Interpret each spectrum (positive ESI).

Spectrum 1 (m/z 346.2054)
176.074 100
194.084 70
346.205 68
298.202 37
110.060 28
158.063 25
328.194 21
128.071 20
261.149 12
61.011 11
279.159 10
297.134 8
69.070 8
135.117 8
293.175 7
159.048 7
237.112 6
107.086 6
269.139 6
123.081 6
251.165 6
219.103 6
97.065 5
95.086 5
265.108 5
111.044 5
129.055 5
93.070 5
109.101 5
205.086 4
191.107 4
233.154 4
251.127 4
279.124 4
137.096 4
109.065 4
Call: Mass differences fit H2O to 328.194, CH4S to 298.202. Assigned ions: 328.194 C17H30NO3S+, 298.202 C16H28NO4+, 194.084 C7H16NO3S+, 176.074 C7H14NO2S+, 158.063 C7H12NOS+, 110.060 C6H8NO+. Best ion formula, uncertain: C17H32NO4S+. Retention time: 434 s.

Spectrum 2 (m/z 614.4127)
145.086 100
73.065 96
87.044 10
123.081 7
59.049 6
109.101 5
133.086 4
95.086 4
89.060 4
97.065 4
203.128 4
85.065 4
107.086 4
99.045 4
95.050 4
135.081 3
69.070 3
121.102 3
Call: Peaks explained: 145.086 C7H13O3+, 87.044 C4H7O2+, 73.065 C4H9O+, 59.049 C3H7O+. Likely formula C29H56O12 ([M+NH4]+, ion C29H60NO12+). Retention time: 571 s.

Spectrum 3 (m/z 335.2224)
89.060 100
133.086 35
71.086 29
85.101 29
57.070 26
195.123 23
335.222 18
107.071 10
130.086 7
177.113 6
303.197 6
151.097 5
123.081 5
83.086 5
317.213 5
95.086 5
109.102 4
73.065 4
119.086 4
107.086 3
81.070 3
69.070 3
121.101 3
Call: Best ion formula, uncertain: C20H31O4+. This scan alone may not settle the call. Retention time: 573 s.

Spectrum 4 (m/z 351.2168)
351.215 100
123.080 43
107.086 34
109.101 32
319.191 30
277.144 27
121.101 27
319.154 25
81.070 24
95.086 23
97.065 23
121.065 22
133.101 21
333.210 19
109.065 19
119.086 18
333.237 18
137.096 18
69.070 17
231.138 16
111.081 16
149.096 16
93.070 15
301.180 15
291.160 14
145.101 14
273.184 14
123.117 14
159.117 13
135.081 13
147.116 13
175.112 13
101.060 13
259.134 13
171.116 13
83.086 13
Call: Mass differences fit CH4O to 319.191. Tentative formulas, best first: C20H31O5+ (86% of fragment height). Assuming C20H31O5+: fragment formulas: 319.191 C19H27O4+, 109.101 C8H13+, 107.086 C8H11+. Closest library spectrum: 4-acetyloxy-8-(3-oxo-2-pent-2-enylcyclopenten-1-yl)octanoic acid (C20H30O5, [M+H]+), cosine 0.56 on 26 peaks; too weak to name it. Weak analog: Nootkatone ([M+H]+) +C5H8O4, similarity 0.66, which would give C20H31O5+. Retention time: 538 s.

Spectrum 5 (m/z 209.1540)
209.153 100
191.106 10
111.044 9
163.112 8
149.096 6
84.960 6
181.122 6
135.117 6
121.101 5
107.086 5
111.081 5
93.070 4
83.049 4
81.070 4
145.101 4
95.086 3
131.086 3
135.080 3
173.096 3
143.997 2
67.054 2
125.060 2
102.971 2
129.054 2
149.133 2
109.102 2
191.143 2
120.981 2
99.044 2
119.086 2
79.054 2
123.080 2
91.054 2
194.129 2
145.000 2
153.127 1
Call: Mass differences fit H2O to 191.143, C2H4 to 181.122, C2H6O to 163.112, C2H4O2 to 149.133. Fragments: 163.112 C11H15O+, 111.044 C6H7O2+. Composition C13H21O2+; not identified further. Retention time: 486 s.

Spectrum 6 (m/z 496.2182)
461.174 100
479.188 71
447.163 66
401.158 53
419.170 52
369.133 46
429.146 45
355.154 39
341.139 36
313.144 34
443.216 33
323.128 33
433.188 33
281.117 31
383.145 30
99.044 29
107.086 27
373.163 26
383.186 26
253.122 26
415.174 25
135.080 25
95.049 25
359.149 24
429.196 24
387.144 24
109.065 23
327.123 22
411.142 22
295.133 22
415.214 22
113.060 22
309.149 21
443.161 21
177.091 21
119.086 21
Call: Fragment formulas: 419.170 C22H27O8+, 401.158 C22H25O7+, 369.133 C21H21O6+, 355.154 C21H23O5+. Composition C24H34NO10+; not identified further. Retention time: 368 s.

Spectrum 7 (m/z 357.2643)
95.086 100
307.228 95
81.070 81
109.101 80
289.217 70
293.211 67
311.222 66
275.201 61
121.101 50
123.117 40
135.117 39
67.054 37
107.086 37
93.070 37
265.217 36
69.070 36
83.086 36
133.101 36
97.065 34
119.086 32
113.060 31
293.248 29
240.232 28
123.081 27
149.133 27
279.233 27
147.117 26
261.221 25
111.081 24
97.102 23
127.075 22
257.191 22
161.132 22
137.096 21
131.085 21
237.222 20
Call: Mass differences fit C2H6O to 311.222, CH2O2 + H2O to 293.248. Peaks explained: 307.228 C19H31O3+, 95.086 C7H11+, 81.070 C6H9+. Likely formula C20H36O5 ([M+H]+, ion C20H37O5+). Retention time: 612 s.

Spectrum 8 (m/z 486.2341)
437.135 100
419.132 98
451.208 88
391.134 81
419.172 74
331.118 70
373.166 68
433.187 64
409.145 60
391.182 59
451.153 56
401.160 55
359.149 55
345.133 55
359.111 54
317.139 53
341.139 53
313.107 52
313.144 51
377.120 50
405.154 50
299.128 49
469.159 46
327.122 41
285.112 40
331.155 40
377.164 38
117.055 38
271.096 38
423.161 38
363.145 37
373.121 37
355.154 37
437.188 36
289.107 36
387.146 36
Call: Main product ions: 433.187 C23H29O8+, 419.172 C22H27O8+, 401.160 C22H25O7+, 373.166 C21H25O6+, 359.149 C20H23O6+, 341.139 C20H21O5+. Likely formula C23H32O10 ([M+NH4]+, ion C23H36NO10+). Much of the strong signal is not assigned to this ion. Retention time: 359 s.

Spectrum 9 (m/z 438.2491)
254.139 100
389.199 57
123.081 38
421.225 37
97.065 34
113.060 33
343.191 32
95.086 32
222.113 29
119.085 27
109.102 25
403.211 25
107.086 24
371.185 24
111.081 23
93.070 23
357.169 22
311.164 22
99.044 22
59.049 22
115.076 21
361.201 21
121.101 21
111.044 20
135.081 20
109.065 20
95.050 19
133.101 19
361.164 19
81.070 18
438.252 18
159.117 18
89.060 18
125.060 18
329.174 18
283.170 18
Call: Mass differences fit H2O + NH3 to 403.211. Peaks explained: 254.139 C13H20NO4+, 97.065 C6H9O+. Best ion formula, uncertain: C23H36NO7+. Retention time: 525 s.

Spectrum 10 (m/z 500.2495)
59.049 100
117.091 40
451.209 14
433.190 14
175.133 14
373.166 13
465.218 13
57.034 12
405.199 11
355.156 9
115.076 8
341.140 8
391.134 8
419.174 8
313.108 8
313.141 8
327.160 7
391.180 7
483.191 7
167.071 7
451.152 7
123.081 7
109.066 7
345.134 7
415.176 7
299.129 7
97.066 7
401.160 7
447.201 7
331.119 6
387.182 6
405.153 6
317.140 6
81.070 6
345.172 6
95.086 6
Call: Best ion formula, uncertain: C24H38NO10+. This scan alone may not settle the call. Retention time: 437 s.

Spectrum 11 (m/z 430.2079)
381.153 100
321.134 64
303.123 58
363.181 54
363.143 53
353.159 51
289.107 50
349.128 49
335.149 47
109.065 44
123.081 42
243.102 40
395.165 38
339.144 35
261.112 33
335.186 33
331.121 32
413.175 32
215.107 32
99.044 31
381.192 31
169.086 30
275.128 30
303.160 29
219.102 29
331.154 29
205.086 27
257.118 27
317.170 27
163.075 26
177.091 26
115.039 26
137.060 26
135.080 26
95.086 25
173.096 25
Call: Mass differences fit C3H9NO2 to 339.144. Peaks explained: 321.134 C17H21O6+, 303.123 C17H19O5+. Likely formula C20H28O9 ([M+NH4]+, ion C20H32NO9+). Retention time: 443 s.

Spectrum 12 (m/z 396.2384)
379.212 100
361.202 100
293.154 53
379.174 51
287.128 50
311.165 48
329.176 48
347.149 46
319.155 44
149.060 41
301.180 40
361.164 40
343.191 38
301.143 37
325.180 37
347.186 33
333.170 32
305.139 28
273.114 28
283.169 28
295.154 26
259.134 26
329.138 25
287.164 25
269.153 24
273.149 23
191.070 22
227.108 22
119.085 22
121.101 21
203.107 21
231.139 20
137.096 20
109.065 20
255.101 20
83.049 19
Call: Mass differences fit NH3 to 379.212, H2O + NH3 to 361.202. Assigned ions: 379.212 C21H31O6+, 361.202 C21H29O5+, 329.176 C20H25O4+, 319.155 C18H23O5+, 311.165 C20H23O3+, 293.154 C20H21O2+. Likely formula C21H30O6 ([M+NH4]+, ion C21H34NO6+). Retention time: 463 s.

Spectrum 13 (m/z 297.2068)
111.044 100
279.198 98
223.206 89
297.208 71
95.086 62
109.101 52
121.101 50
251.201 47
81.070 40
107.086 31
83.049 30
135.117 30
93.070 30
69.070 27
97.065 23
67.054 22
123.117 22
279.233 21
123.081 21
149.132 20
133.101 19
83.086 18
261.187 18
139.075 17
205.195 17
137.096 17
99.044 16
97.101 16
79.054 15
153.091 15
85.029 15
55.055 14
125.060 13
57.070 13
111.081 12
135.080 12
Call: Mass differences fit 2 H2O to 261.187, CH2O2 to 251.201, C2H2O3 to 223.206. By mass alone: 135.117 C10H15+, 121.101 C9H13+, 111.044 C6H7O2+, 109.101 C8H13+, 107.086 C8H11+, 95.086 C7H11+, 83.049 C5H7O+, 81.070 C6H9+. Retention time: 601 s.

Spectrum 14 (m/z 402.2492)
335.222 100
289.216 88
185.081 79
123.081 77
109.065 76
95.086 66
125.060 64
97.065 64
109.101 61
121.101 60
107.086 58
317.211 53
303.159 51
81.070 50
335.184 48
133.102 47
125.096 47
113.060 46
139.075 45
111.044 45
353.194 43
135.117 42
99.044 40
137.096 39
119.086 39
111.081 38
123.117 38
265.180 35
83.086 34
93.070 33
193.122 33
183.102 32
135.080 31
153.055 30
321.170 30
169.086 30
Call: Likely formula C20H32O7 ([M+NH4]+, ion C20H36NO7+). Retention time: 528 s.

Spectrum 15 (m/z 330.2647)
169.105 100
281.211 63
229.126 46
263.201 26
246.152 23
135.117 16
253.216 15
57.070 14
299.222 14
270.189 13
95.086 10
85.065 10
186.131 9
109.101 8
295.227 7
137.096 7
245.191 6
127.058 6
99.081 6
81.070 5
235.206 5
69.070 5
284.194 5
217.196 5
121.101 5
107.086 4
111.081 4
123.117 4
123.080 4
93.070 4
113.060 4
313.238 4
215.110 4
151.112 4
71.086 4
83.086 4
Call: Mass differences fit CH5N to 299.222. Fragment formulas: 281.211 C17H29O3+, 263.201 C17H27O2+, 253.216 C16H29O2+, 135.117 C10H15+. Likely formula C18H32O4 ([M+NH4]+, ion C18H36NO4+). Much of the strong signal is not assigned to this ion. Retention time: 577 s.

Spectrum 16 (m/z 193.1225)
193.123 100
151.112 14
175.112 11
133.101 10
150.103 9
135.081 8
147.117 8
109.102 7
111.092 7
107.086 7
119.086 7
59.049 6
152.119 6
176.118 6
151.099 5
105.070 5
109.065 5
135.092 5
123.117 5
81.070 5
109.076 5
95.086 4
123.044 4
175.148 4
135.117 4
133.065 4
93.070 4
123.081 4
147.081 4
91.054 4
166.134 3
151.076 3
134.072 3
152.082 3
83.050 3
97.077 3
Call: Mass differences fit H2O to 175.112, C2H2O to 151.112, CH2O2 to 147.117, C2H4O2 to 133.101. By mass alone: 151.112 C10H15O+, 150.103 C8H12N3+, 147.117 C11H15+, 135.081 C9H11O+, 133.101 C10H13+, 119.086 C9H11+, 109.102 C8H13+, 107.086 C8H11+. Retention time: 608 s.

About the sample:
Listed for the study as a whole: environmental samples, Synechococcus
Mass spectrometer: Q Exactive
Material: marine DOM extract with 5 ug/mL algae extract added
Method: positive mode, Q Exactive, MS2 DDA
Title: DOM LCMS Interlab Ring Trial - Lab 2
Keywords: Interlab DOM LCMS ring trial
